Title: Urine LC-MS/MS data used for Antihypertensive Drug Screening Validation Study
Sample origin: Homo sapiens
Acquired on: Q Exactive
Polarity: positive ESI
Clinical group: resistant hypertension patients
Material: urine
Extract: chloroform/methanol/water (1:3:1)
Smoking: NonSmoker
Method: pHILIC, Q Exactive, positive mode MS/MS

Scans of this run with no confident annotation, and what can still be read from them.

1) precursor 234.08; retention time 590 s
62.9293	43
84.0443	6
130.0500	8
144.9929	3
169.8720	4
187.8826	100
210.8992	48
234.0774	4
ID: Likely inorganic or metal-containing ion.

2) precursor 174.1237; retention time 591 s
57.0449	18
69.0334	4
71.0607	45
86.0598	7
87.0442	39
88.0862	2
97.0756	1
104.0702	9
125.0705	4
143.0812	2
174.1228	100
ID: Fragments with one fitting formula: 104.0702 C4H10NO2+, 87.0442 C4H7O2+, 86.0598 C4H8NO+, 71.0607 C3H7N2+, 69.0334 C4H5O+, 57.0449 C2H5N2+. No formula scored well. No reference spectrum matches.

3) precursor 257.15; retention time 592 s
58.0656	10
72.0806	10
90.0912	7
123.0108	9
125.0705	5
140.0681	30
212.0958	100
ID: Fragments with one fitting formula: 90.0912 C4H12NO+, 72.0806 C4H10N+, 58.0656 C3H8N+. No formula scored well. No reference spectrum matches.

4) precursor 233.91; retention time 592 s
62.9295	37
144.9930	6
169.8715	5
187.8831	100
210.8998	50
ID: Likely inorganic or metal-containing ion.

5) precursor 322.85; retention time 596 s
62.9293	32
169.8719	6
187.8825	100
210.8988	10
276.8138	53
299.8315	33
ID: Likely inorganic or metal-containing ion.

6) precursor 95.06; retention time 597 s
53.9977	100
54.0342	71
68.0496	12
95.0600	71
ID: Fragments with one fitting formula: 68.0496 C4H6N+, 54.0342 C3H4N+. No formula scored well. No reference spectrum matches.

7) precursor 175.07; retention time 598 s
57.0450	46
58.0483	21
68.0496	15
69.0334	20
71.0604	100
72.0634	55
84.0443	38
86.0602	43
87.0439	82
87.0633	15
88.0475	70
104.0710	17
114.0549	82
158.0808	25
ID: Fragments with one fitting formula: 114.0549 C5H8NO2+, 104.0710 C4H10NO2+, 87.0439 C4H7O2+, 86.0602 C4H8NO+, 84.0443 C4H6NO+, 71.0604 C3H7N2+, 69.0334 C4H5O+, 68.0496 C4H6N+, 57.0450 C2H5N2+. No formula scored well. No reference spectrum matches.

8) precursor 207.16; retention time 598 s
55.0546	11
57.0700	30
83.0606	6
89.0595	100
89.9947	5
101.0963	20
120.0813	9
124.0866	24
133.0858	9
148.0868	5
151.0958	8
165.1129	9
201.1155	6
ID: Fragments with one fitting formula: 148.0868 C8H10N3+, 133.0858 C6H13O3+, 124.0866 C6H10N3+, 120.0813 C8H10N+, 101.0963 C6H13O+, 89.0595 C4H9O2+, 83.0606 C4H7N2+, 57.0700 C4H9+. No formula scored well. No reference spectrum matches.
